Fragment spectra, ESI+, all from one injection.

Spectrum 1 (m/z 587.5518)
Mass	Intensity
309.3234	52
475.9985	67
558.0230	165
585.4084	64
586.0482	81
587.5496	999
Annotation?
Composition C36H72N2NaO2+; not identified further. Another ion of the same compound would help confirm this. Observed at 631 s.

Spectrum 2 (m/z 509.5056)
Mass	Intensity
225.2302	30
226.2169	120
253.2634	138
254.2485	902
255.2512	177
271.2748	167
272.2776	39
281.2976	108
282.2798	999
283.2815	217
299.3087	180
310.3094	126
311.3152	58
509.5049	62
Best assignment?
Tentatively N-[2-(tetradecanoylamino)ethyl]hexadecanamide, CCCCCCCCCCCCCCCC(=O)NCCNC(=O)CCCCCCCCCCCCC or a related isomer (C32H64N2O2, [M+H]+). Estimated probability 0.50. Observed at 639 s.
Possible structures for C32H64N2O2 [M+H]+ (probability): N-[2-(tetradecanoylamino)ethyl]hexadecanamide, CCCCCCCCCCCCCCCC(=O)NCCNC(=O)CCCCCCCCCCCCC (0.50); none of these (0.50)
Peak assignments: m/z 226.2169 C14H28NO+; m/z 253.2634 C16H33N2+; m/z 254.2485 C16H32NO+; m/z 271.2748 C16H35N2O+; m/z 282.2798 C18H36NO+; m/z 509.5049 C32H65N2O2+ (precursor)

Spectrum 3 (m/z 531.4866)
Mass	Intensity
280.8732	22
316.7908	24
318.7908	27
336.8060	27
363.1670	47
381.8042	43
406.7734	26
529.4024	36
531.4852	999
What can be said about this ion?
Composition C32H64N2NaO2+; not identified further. Another ion of the same compound would help confirm this. Observed at 640 s.

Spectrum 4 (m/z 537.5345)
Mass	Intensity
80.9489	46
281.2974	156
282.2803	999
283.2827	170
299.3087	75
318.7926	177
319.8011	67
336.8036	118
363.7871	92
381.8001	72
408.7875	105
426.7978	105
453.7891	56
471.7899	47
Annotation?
Tentatively N-[2-(hexadecanoylamino)ethyl]hexadecanamide, CCCCCCCCCCCCCCCC(=O)NCCNC(=O)CCCCCCCCCCCCCCC or a related isomer (C34H68N2O2, [M+H]+). Class: Fatty Acyls. Estimated probability 0.65. Observed at 662 s.
Possible structures for C34H68N2O2 [M+H]+ (probability): N-[2-(hexadecanoylamino)ethyl]hexadecanamide, CCCCCCCCCCCCCCCC(=O)NCCNC(=O)CCCCCCCCCCCCCCC (0.65); none of these (0.35)
Peak assignments: m/z 282.2803 C18H36NO+

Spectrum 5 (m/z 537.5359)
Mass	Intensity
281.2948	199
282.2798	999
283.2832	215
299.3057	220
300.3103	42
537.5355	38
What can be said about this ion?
Tentatively N-[2-(hexadecanoylamino)ethyl]hexadecanamide, CCCCCCCCCCCCCCCC(=O)NCCNC(=O)CCCCCCCCCCCCCCC or a related isomer (C34H68N2O2, [M+H]+). Class: Fatty Acyls. Estimated probability 0.68. Observed at 688 s.
Possible structures for C34H68N2O2 [M+H]+ (probability): N-[2-(hexadecanoylamino)ethyl]hexadecanamide, CCCCCCCCCCCCCCCC(=O)NCCNC(=O)CCCCCCCCCCCCCCC (0.68); none of these (0.32)
Peak assignments: m/z 281.2948 C18H37N2+; m/z 282.2798 C18H36NO+; m/z 299.3057 C18H39N2O+; m/z 537.5355 C34H69N2O2+ (precursor)

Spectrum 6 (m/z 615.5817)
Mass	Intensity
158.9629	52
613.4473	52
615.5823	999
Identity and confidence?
Likely inorganic or metal-containing ion. A better scan would help confirm this. Estimated probability 0.78. Observed at 710 s.

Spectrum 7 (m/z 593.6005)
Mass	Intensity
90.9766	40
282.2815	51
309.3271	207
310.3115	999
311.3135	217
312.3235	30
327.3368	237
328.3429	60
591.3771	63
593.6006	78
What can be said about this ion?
Likely CCCCCCCCCCCCCCCCCC(=O)NCCNC(=O)CCCCCCCCCCCCCCCCC or a close isomer (C38H76N2O2, [M+H]+). Class: Fatty Acyls. Estimated probability 0.75. Observed at 714 s.
Possible structures for C38H76N2O2 [M+H]+ (probability): CCCCCCCCCCCCCCCCCC(=O)NCCNC(=O)CCCCCCCCCCCCCCCCC (0.75); none of these (0.25)
Peak assignments: m/z 309.3271 C20H41N2+; m/z 310.3115 C20H40NO+; m/z 327.3368 C20H43N2O+; m/z 593.6006 C38H77N2O2+ (precursor)

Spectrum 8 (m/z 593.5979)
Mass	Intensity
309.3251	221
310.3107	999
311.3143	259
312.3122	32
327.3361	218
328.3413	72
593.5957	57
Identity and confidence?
Likely CCCCCCCCCCCCCCCCCC(=O)NCCNC(=O)CCCCCCCCCCCCCCCCC or a close isomer (C38H76N2O2, [M+H]+). Class: Fatty Acyls. Estimated probability 0.75. Observed at 716 s.
Possible structures for C38H76N2O2 [M+H]+ (probability): CCCCCCCCCCCCCCCCCC(=O)NCCNC(=O)CCCCCCCCCCCCCCCCC (0.75); none of these (0.25)
Peak assignments: m/z 310.3107 C20H40NO+; m/z 327.3361 C20H43N2O+; m/z 593.5957 C38H77N2O2+ (precursor)

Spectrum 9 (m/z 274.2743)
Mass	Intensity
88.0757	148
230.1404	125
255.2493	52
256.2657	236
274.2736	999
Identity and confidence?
Composition C16H36NO2+; not identified further. Observed at 727 s.

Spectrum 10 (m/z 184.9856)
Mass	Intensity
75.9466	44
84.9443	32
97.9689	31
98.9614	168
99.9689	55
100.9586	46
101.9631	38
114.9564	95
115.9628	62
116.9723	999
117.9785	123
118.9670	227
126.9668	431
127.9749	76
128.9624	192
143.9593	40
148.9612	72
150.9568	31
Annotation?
Likely inorganic or metal-containing ion. Estimated probability 0.80. Observed at 734 s.

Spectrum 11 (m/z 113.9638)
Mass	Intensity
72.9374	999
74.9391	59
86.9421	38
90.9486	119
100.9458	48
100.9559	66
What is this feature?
Likely inorganic or metal-containing ion. Estimated probability 0.80. Observed at 739 s.

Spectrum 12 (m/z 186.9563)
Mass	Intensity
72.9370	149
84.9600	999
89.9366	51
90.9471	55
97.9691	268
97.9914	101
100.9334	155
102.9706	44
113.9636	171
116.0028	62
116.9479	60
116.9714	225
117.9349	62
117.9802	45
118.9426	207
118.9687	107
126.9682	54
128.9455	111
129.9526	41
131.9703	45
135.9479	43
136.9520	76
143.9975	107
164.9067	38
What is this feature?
Likely inorganic or metal-containing ion. Estimated probability 0.80. Observed at 745 s.

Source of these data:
Source: Acinonyx jubatus
Mass spectrometer: maXis
Preparation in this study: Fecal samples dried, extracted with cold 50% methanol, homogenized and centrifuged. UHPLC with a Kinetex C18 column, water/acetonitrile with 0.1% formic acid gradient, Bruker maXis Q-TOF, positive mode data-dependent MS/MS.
Method: C18 UHPLC, maXis Q-TOF, positive mode
Material: feces
Treatment: beef-only diet
Extract: 50% methanol
Study: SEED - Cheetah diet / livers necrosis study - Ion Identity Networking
